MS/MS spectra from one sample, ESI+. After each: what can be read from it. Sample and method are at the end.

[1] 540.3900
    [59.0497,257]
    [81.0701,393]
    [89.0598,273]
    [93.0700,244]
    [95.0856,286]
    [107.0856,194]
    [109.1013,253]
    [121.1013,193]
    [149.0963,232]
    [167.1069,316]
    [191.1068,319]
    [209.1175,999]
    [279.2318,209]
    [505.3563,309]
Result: Tentative composition C30H54NO7+. A better scan would help confirm this. (p = 0.72). Retention time: 5.5 min.

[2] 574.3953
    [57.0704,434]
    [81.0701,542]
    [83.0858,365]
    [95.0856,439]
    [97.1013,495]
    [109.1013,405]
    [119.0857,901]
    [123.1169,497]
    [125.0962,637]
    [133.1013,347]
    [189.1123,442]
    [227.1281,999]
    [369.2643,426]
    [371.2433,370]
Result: Tentative composition C30H56NO9+. Retention time: 5.5 min.

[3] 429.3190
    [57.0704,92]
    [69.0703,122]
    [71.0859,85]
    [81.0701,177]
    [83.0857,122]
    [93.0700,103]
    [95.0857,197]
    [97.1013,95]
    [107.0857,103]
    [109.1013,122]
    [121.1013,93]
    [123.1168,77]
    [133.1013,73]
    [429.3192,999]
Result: Tentatively Laureth-5, CCCCCCCCCCCCOCCOCCOCCOCCOCCO or a related isomer (C22H46O6, [M+Na]+). This ion alone may not settle the call. (p = 0.65). Retention time: 5.5 min.

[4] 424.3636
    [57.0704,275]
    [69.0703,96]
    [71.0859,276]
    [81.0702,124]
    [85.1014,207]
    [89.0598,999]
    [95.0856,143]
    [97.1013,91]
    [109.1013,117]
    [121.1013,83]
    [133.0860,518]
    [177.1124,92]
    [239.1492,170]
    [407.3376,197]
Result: Neutral losses: NH3 to 407.3376. Tentatively Laureth-5, CCCCCCCCCCCCOCCOCCOCCOCCOCCO or a related isomer (C22H46O6, [M+NH4]+). Class: Organooxygen compounds. (p = 0.66). Retention time: 5.5 min.
Candidates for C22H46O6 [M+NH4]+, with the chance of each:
- Laureth-5, CCCCCCCCCCCCOCCOCCOCCOCCOCCO 66%
- CCCCCC(C)CCCCCOCCOCCOCCOCCOCCO 7%
- CCCCCCCCC(C)CCOCCOCCOCCOCCOCCO 6%
- CCCCCCC(C)CCCCOCCOCCOCCOCCOCCO 3%
- something else 18%

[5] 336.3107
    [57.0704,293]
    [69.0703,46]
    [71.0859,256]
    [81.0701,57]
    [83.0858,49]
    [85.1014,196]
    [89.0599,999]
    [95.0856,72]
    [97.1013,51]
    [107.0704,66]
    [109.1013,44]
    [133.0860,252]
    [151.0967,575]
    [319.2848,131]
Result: Neutral losses: NH3 to 319.2848. Fragment formulas: 151.0967 C6H15O4+, 57.0704 C4H9+. Likely Triethylene Glycol Monododecyl Ether, CCCCCCCCCCCCOCCOCCOCCO or a close isomer (C18H38O4, [M+NH4]+). (p = 0.79). Retention time: 5.5 min.
Candidates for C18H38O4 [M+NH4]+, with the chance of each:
- Triethylene Glycol Monododecyl Ether, CCCCCCCCCCCCOCCOCCOCCO 79%
- 2-[2-[2-(10-methylundecoxy)ethoxy]ethoxy]ethanol, CC(C)CCCCCCCCCOCCOCCOCCO 3%
- something else 18%

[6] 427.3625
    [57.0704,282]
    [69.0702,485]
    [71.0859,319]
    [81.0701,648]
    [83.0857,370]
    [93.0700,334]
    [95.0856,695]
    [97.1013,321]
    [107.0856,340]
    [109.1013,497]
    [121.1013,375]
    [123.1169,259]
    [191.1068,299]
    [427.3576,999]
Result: By mass alone: 109.1013 C8H13+, 95.0856 C7H11+, 83.0857 C6H11+, 81.0701 C6H9+, 69.0702 C5H9+. Formula candidates: C23H47N4O3+, score 0.60. Top candidate: [M+H]+ of C23H46N4O3. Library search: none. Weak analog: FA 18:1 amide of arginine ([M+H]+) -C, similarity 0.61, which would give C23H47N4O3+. Retention time: 5.5 min.

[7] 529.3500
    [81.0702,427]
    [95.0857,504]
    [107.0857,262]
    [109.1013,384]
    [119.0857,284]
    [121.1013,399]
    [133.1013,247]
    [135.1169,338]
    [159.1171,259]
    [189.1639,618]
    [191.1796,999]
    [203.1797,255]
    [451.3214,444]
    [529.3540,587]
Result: By mass alone: 135.1169 C10H15+, 119.0857 C9H11+, 109.1013 C8H13+, 95.0857 C7H11+, 81.0702 C6H9+. Formula candidates: C32H49O6+, score 0.69; C30H50NaO6+, score 0.22. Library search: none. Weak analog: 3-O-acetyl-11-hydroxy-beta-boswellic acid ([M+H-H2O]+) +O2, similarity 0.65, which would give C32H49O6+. Retention time: 5.6 min.

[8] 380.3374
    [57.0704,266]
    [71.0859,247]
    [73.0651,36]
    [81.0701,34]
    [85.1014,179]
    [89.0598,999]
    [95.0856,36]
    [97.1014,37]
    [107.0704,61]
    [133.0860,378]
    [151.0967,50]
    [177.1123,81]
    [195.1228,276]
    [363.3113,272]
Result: Neutral losses: NH3 to 363.3113. Fragments: 363.3113 C20H43O5+, 195.1228 C8H19O5+, 71.0859 C5H11+, 57.0704 C4H9+. Likely 3,6,9,12-Tetraoxatetracosan-1-ol, CCCCCCCCCCCCOCCOCCOCCOCCO or a close isomer (C20H42O5, [M+NH4]+). Class: Organooxygen compounds. (p = 0.79). Retention time: 5.5 min.
Candidates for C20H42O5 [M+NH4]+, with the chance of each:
- 3,6,9,12-Tetraoxatetracosan-1-ol, CCCCCCCCCCCCOCCOCCOCCOCCO 79%
- 2-[2-[2-[2-(5-methylundecoxy)ethoxy]ethoxy]ethoxy]ethanol, CCCCCCC(C)CCCCOCCOCCOCCOCCO 5%
- something else 16%

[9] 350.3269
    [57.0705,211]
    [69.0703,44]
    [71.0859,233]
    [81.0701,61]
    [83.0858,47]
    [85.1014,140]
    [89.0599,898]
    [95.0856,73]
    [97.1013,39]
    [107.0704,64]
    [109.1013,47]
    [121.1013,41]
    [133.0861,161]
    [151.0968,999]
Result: Fragment formulas: 151.0968 C6H15O4+, 107.0704 C4H11O3+, 95.0856 C7H11+, 85.1014 C6H13+, 71.0859 C5H11+, 57.0705 C4H9+. Tentatively 2-[2-(2-tridecoxyethoxy)ethoxy]ethanol, CCCCCCCCCCCCCOCCOCCOCCO or a related isomer (C19H40O4, [M+NH4]+). Class: Organooxygen compounds. (p = 0.56). Retention time: 5.6 min.
Candidates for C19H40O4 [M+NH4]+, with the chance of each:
- 2-[2-(2-tridecoxyethoxy)ethoxy]ethanol, CCCCCCCCCCCCCOCCOCCOCCO 56%
- 2-[2-[2-(11-methyldodecoxy)ethoxy]ethoxy]ethanol, CC(C)CCCCCCCCCCOCCOCCOCCO 7%
- something else 37%

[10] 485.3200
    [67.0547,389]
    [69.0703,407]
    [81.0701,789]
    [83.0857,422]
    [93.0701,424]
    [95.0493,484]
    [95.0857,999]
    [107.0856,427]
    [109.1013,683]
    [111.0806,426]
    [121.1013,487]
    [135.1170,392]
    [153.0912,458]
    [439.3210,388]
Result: By mass alone: 109.1013 C8H13+, 107.0856 C8H11+, 95.0857 C7H11+, 95.0493 C6H7O+, 81.0701 C6H9+. Formula candidates: C25H45N2O7+, score 0.30. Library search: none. Retention time: 5.5 min.

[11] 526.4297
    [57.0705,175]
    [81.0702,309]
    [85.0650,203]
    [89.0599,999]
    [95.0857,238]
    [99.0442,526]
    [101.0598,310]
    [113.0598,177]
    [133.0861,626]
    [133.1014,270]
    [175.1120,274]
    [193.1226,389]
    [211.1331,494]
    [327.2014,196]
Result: C27H60NO8+; most likely C27H56O8 as [M+NH4]+. No structure assigned. A better scan would help confirm this. (p = 0.80). Retention time: 5.6 min.
Candidates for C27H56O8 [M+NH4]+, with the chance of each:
- CCCCCCCCCCCCCOCCOCCOCCOCCOCCOCCOCCO 14%
- CCCCCCCCCCCC(C)OCCOCCOCCOCCOCCOCCOCCO (in silico) 7%
- something else 79%

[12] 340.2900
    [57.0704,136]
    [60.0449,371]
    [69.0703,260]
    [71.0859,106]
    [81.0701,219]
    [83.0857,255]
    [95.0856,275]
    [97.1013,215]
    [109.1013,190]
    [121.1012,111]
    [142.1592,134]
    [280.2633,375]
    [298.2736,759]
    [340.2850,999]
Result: By mass alone: 95.0856 C7H11+, 83.0857 C6H11+, 81.0701 C6H9+, 69.0703 C5H9+, 60.0449 C2H6NO+. No confident formula. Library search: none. Retention time: 5.5 min.

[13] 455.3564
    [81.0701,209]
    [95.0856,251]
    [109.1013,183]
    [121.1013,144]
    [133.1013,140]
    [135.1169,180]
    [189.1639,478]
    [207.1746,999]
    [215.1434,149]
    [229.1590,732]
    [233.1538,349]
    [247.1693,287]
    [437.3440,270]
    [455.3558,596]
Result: By mass alone: 135.1169 C10H15+, 109.1013 C8H13+, 95.0856 C7H11+, 81.0701 C6H9+. Formula candidates: C27H51O3S+, score 0.32. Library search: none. Retention time: 5.6 min.

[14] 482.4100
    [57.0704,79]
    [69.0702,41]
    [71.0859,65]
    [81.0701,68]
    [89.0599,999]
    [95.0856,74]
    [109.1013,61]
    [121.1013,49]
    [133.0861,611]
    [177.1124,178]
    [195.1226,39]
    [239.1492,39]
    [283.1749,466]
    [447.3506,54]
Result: By mass alone: 95.0856 C7H11+, 89.0599 C4H9O2+, 81.0701 C6H9+, 71.0859 C5H11+, 57.0704 C4H9+. No confident formula. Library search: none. Retention time: 5.6 min.

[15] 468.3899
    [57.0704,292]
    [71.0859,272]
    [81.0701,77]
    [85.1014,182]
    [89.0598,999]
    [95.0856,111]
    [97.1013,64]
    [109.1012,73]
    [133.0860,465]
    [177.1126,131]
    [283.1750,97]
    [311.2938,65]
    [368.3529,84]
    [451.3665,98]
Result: Tentatively Hexaethylene glycol monododecyl ether, CCCCCCCCCCCCOCCOCCOCCOCCOCCOCCO or a related isomer (C24H50O7, [M+NH4]+). Class: Organooxygen compounds. (p = 0.54). Retention time: 5.5 min.
Candidates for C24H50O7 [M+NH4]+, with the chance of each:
- Hexaethylene glycol monododecyl ether, CCCCCCCCCCCCOCCOCCOCCOCCOCCOCCO 54%
- something else 46%

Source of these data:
Species: Homo sapiens
Instrument: Q Exactive
Preparation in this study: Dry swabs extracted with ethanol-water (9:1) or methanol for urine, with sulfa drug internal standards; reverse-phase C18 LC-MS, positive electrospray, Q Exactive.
Clinical group: healthy
Method: C18 positive ESI, Q Exactive
Material: arm skin
Extract: ethanol-water (9:1)
Project: Amerindians UrbanizationGradient
Repository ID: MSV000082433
